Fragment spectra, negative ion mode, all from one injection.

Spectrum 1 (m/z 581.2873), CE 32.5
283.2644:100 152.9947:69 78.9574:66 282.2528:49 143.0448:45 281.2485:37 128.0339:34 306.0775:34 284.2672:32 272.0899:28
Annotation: Likely multiply charged ion. Another ion of the same compound would help confirm this. Confidence 0.90. Elutes at 2.3 min.

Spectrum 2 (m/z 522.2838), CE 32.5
152.9946:100[C3H6O5P-] 78.9575:28 435.2514:19[C21H40O7P- (C3H5NO2 lost)] 171.0056:4 96.9681:2 205.9104:2 152.0326:1 66.9808:1
Annotation: Tentatively the lipid LPE 18:2 (C23H44NO7P, [M+HCOO]-). Another ion of the same compound would help confirm this. Confidence 0.66. Elutes at 2.0 min.

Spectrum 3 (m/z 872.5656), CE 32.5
255.2331:100[C16H31O2-] 335.2221:67[C20H31O4-] 798.5289:56[C43H77NO10P- (C3H6O2 lost)] 167.1067:45[C10H15O2-] 78.9575:35 152.9948:18[C3H6O5P-] 317.2114:17[C20H29O3-] 283.2641:16[C18H35O2-] 480.3078:16[C23H47NO7P-] 168.0418:14[C8H8O4-•]
Annotation: Likely the lipid PC 36:4;O2 (C44H80NO10P, [M+CH3COO]-). Confidence 0.77. Elutes at 2.7 min.

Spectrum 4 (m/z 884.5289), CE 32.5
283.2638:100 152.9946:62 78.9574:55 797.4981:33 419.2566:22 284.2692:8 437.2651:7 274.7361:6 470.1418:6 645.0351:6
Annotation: Tentative composition C46H79NO13P-. Elutes at 2.5 min.

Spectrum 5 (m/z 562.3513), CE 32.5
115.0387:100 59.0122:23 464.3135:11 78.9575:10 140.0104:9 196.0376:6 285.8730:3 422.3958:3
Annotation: Composition C28H53NO8P-; not identified further. Another ion of the same compound would help confirm this. Elutes at 2.5 min.

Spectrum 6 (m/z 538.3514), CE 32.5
464.3144:100[C23H47NO6P- (C3H6O2 lost)] 78.9574:49 224.0684:39[C7H15NO5P-] 239.2381:33[C16H31O-] 59.0123:32 168.0419:25[C4H11NO4P-] 152.9946:12 375.2318:8 464.2472:4 520.5218:4
Annotation: Tentatively the lipid LPC O-16:1 (C24H50NO6P, [M+CH3COO]-). Confidence 0.58. Elutes at 2.3 min.

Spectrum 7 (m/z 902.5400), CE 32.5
283.2640:100[C18H35O2-] 78.9574:59 152.9948:53[C3H6O5P-] 815.5058:36[C43H76O12P- (C3H5NO2 lost)] 419.2571:24[C21H40O6P-] 255.2325:7[C16H31O2-] 395.2430:7[C22H35O6-] 437.2675:7[C21H42O7P-] 96.9678:7 531.2329:6
Annotation: Tentative composition C46H81NO14P-. Class: Glycerophospholipids. Confidence 0.78. Elutes at 2.5 min.

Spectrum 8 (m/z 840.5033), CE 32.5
283.2640:100[C18H35O2-] 152.9945:92 78.9574:81 281.2486:45[C18H33O2-] 753.4695:40 419.2578:29[C28H35O3-] 437.2709:15[C31H35NO-•] 417.2409:15 96.9678:11 477.0435:9
Annotation: Tentative composition C42H76NNaO12P-. Class: Glycerophospholipids. Another ion of the same compound would help confirm this. Confidence 0.83. Elutes at 2.6 min.

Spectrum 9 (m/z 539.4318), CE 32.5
539.4321:100[C32H59O6- (precursor)] 315.2537:98[C18H35O4-] 521.4142:18 297.2433:17[C18H33O3-] 384.7277:10 304.3119:9 303.8339:9 59.9384:9 65.9245:7
Annotation: Ion C32H59O6-, likely [M-H]- of C32H60O6; structure open. Confidence 0.82. Elutes at 2.4 min.

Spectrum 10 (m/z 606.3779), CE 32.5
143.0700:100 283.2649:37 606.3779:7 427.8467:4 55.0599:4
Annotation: Composition C30H57NO9P-; not identified further. A better scan would help confirm this. Elutes at 2.5 min.

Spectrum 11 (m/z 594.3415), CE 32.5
283.2642:100[C18H35O2-] 152.9947:39[C3H6O5P-] 78.9575:30 87.0435:28 419.2579:19 223.0373:14[C7H12O6P-] 507.3091:13[C25H48O8P- (C3H5NO2 lost)] 437.2678:7[C21H42O7P-] 143.0701:6 96.9680:5
Annotation: Tentatively the lipid PS 22:0 (C28H54NO10P, [M-H]-). Confidence 0.56. Elutes at 2.4 min.

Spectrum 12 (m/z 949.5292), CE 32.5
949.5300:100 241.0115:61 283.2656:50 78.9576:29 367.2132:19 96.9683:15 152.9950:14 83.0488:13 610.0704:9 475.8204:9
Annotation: Tentative composition C47H82O17P-. The call may need more than this one scan. Elutes at 2.4 min.

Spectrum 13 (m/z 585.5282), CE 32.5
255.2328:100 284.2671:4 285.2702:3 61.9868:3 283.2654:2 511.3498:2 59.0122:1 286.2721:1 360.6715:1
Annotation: Ranked ion formulas (unconfirmed): C36H73O3S-, score 0.16. Elutes at 2.4 min.

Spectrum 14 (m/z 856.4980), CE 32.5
283.2644:100[C18H35O2-] 152.9946:58 78.9574:55 419.2567:23[C21H40O6P-] 769.4656:17[C41H70O11P- (C3H5NO2 lost)] 437.2678:10 290.7256:10 615.8731:9 572.2257:9[C26H39NO11P-] 669.7944:8
Annotation: Tentative composition C44H75NO13P-. Confidence 0.85. Elutes at 2.6 min.

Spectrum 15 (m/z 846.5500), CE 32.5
255.2328:100[C16H31O2-] 309.2068:74[C18H29O4-] 291.1961:44[C18H27O3-] 772.5096:27 59.0123:25 171.1013:19 78.9574:19 209.1175:15[C12H17O3-] 168.0421:14[C4H11NO4P-] 323.2232:12[C19H31O4-]
Annotation: Tentative composition C44H81NO12P-. Class: Glycerophospholipids. Confidence 0.68. Elutes at 2.7 min.

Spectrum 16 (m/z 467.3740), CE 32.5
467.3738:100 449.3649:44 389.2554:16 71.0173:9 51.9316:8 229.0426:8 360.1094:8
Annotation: Tentative composition C28H51O5-. Elutes at 2.2 min.

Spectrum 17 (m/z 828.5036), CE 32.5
281.2486:100[C18H33O2-] 283.2645:91[C18H35O2-] 78.9574:55 152.9949:45[C3H6O5P-] 828.5125:45 196.0380:27[C5H11NO5P-] 140.0108:26[C2H7NO4P-] 255.2330:22[C16H31O2-] 816.4465:20 109.0647:18
Annotation: Tentative composition C43H75NO12P-. Confidence 0.70. Elutes at 2.6 min.
Structure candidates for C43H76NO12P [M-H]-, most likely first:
  CCCCCCCCC=CCCCCCCCC(=O)OCC(COP(=O)(O)OCCN)OC(=O)CCCC=CCC1C2CC(OO2)C1C=CC(CCCCC)OO, p=8%
  CCC=CCC(O)C=CC1OC(O)CC(O)C1CC=CCCCC(=O)OC(COC(=O)CCCCCCCC=CCCCCCCCC)COP(=O)(O)OCCN, p=3%
  none of these, p=89%

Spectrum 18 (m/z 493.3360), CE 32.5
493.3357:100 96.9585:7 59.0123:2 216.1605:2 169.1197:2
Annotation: Tentative composition C29H49O4S-. A better scan would help confirm this. Elutes at 2.6 min.

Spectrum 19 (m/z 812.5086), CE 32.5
281.2489:100[C18H33O2-] 255.2333:38[C16H31O2-] 812.5095:32[C43H75NO11P- (precursor)] 140.0104:28[C6H4O4-•] 78.9576:26 283.2625:15 351.2179:14[C20H31O5-] 152.9952:13[C3H6O5P-] 196.0380:12[C5H11NO5P-] 109.0650:10[C7H9O-]
Annotation: Ion C43H75NO11P-, likely [M-H]- of C43H76NO11P; structure open. Class: Glycerophospholipids. Confidence 0.78. Elutes at 2.6 min.

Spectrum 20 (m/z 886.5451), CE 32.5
283.2643:100[C18H35O2-] 78.9574:57 152.9947:51[C3H6O5P-] 799.5149:31 255.2330:21[C16H31O2-] 419.2558:20[C21H40O6P-] 379.2480:8[C22H35O5-] 812.5145:6 752.6514:6 82.8702:6
Annotation: Tentative composition C46H81NO13P-. Confidence 0.71. Elutes at 2.6 min.

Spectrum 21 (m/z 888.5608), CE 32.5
255.2327:100[C16H31O2-] 814.5245:44[C43H77NO11P- (C3H6O2 lost)] 351.2167:41[C20H31O5-] 78.9575:29 283.2625:29 152.9946:20 168.0425:11[C4H11NO4P-] 801.5263:10[C43H78O11P- (C3H5NO2 lost)] 83.0485:9 480.3104:8[C30H42NO4-]
Annotation: Ion C46H83NO13P-, likely [M+CH3COO]- of C44H80NO11P; structure open. Confidence 0.84. Elutes at 2.5 min.
Structure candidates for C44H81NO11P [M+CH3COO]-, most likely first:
  CCCCCCCCCCCCCCCC(=O)OCC(COP(=O)(O)OCC[N+](C)(C)C)OC(=O)CCCC=CCC(C=O)C(C=CC(O)CCCCC)C(C)=O, p=10%
  p-isopge2-pc, CCCCCCCCCCCCCCCC(=O)OCC(COP(=O)(O)OCC[N+](C)(C)C)OC(=O)CCCC=CCC1C(=O)CC(O)C1C=CC(O)CCCCC, p=6%
  none of these, p=84%

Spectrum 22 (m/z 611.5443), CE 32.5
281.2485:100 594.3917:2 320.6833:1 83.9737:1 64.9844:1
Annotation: Ranked ion formulas (unconfirmed): C38H75O3S-, score 0.53. Top candidate: [M-H]- of C38H76O3S. Elutes at 2.5 min.

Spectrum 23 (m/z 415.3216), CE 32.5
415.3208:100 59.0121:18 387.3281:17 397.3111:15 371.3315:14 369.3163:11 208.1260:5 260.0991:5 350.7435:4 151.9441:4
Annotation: Composition C27H43O3-; not identified further. Elutes at 2.6 min.

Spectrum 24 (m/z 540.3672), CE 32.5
466.3300:100[C23H49NO6P- (C3H6O2 lost)] 78.9575:37 59.0123:29 168.0421:22[C4H11NO4P-] 377.2457:13[C19H38O5P-] 395.2556:3 464.3207:1 475.4575:1 345.6890:1 206.2367:1
Annotation: Tentatively the lipid PC O-16:0 (C24H52NO6P, [M+CH3COO]-). Confidence 0.61. Elutes at 2.3 min.

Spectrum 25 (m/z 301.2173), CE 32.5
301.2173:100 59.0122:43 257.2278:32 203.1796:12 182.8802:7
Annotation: Composition C20H29O2-; not identified further. A better scan would help confirm this. Elutes at 2.1 min.

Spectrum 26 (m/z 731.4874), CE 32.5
283.2642:100[C18H35O2-] 152.9946:49[C3H6O5P-] 78.9576:32 311.2226:20[C18H31O4-] 419.2552:18[C21H40O6P-] 731.4942:7[C39H72O10P- (precursor)] 437.2686:5 513.6970:4 75.0691:3
Annotation: Ion C39H72O10P-, likely [M-H]- of C39H73O10P; structure open. Class: Glycerophospholipids. Confidence 0.75. Elutes at 2.7 min.

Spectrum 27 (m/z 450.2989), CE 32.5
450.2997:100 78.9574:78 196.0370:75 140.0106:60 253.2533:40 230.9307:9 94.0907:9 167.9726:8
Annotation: Composition C22H45NO6P-; not identified further. Elutes at 2.4 min.

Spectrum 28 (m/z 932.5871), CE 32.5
283.2641:100[C18H35O2-] 858.5546:31 367.2129:21[C20H31O6-] 78.9575:19 168.0427:9[C4H11NO4P-] 66.0773:8 273.9520:8 79.8825:7 87.1216:7
Annotation: Tentative composition C48H87NO14P-. Confidence 0.70. Elutes at 2.6 min.
Structure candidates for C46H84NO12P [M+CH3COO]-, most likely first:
  CCCCCCCCCCCCCCCCCC(=O)OCC(COP(=O)([O-])OCC[N+](C)(C)C)OC(=O)CCCC=CCC1C2CC(OO2)C1C=CC(CCCCC)OO, p=22%
  CCC=CCC(O)C=CC1OC(O)CC(O)C1CC=CCCCC(=O)OC(COC(=O)CCCCCCCCCCCCCCCCC)COP(=O)([O-])OCC[N+](C)(C)C, p=11%
  none of these, p=67%

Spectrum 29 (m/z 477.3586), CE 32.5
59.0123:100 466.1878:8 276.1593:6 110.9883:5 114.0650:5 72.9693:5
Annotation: Tentative composition C29H49O5-. Much of the strong signal is not assigned to this ion. Elutes at 2.6 min.

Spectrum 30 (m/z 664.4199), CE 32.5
125.0958:100 255.2328:86[C16H31O2-] 201.1125:84[C10H17O4-] 169.0857:6 341.1016:6 168.0425:6[C4H11NO4P-] 224.0676:5 475.8324:5 213.8687:5 93.1248:4
Annotation: Composition C33H63NO10P-; not identified further. Class: Glycerophospholipids. Confidence 1.00. Elutes at 2.1 min.

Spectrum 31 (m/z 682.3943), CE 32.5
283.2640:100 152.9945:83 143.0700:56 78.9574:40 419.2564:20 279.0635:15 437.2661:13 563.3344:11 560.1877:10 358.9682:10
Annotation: Tentatively the lipid PS 24:0 (C30H58NO10P, [M+CH3COO]-). Elutes at 2.2 min.

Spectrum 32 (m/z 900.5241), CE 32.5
283.2642:100[C18H35O2-] 78.9573:58 152.9946:53 813.4908:39[C43H74O12P- (C3H5NO2 lost)] 419.2567:26[C21H40O6P-] 96.9675:8 104.0361:8[C3H6NO3-] 184.9665:8 339.0365:8 579.3303:7[C28H52O10P-]
Annotation: Tentatively the lipid PS 38:5;O2 (C44H76NO12P, [M+CH3COO]-). Confidence 0.51. Elutes at 2.3 min.

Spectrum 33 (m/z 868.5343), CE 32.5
283.2644:100[C18H35O2-] 78.9574:47 152.9949:40[C3H6O5P-] 781.4971:23 419.2581:19[C28H35O3-] 627.7054:9 769.8090:8 284.2675:8 361.2373:8[C22H33O4-] 732.1417:7
Annotation: Tentative composition C46H79NO12P-. Confidence 0.70. Elutes at 2.6 min.

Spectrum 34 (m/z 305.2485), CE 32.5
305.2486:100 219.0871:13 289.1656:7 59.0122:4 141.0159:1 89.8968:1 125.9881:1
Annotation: Tentative composition C20H33O2-. Elutes at 2.4 min.

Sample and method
Organism or sample type: Homo sapiens
Instrument: Thermo Q Exactive Orbitrap
Study design: Untargeted lipidomics of whole blood from patients with maple syrup urine disease (MSUD), MSUD patients after liver transplantation, and healthy controls. The study asks how blood lipid profiles differ between these groups.
Run details: method: reversed-phase C18, negative mode; material: whole blood; clinical group: healthy control; extract: methanol; chromatography: Reversed phase; Phenomenex Kinetex C18 (30 x 2.1mm,1.7um)
Project: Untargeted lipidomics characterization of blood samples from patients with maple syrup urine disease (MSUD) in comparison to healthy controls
